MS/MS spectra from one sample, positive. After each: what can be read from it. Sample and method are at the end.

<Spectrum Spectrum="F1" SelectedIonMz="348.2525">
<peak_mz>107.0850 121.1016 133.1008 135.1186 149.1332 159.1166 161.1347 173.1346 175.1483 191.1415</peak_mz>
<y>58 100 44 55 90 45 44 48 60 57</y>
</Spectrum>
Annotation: Ion formula C21H34NO3+; adduct and structure open. This scan alone may not settle the call. Retention 293 s.
Assigned peaks: 107.0850 C8H11+; 121.1016 C9H13+; 133.1008 C10H13+; 149.1332 C11H17+; 159.1166 C12H15+; 175.1483 C13H19+

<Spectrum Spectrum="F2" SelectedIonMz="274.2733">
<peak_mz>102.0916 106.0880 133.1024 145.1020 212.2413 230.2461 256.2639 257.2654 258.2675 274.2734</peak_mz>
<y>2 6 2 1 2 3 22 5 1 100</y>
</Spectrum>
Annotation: Ion formula C16H36NO2+; adduct and structure open. This scan alone may not settle the call. Retention 294 s.
Assigned peaks: 102.0916 C5H12NO+; 256.2639 C16H34NO+; 274.2734 precursor
Chance of each structure: Palmitic acid, CCCCCCCCCCCCCCCC(=O)O as [M+NH4]+, p=0.18; Lauryldiethanolamine, CCCCCCCCCCCCN(CCO)CCO as [M+H]+, p=0.09; other, p=0.73

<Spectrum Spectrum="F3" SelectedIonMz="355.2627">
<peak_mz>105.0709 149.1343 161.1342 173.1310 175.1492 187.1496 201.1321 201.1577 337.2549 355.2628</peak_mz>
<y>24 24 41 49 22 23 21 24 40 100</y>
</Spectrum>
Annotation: Ion formula C24H35O2+; adduct and structure open. Retention 293 s.

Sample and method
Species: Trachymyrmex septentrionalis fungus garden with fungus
MS platform: maXis
Study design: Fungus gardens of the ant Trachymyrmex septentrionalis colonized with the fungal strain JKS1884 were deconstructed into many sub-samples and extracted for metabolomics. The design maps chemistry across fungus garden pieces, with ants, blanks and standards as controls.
Strain: JKS1884
Material: fungus garden
Method: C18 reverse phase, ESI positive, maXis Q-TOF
Extract: dichloromethane-methanol 2:1
Dataset: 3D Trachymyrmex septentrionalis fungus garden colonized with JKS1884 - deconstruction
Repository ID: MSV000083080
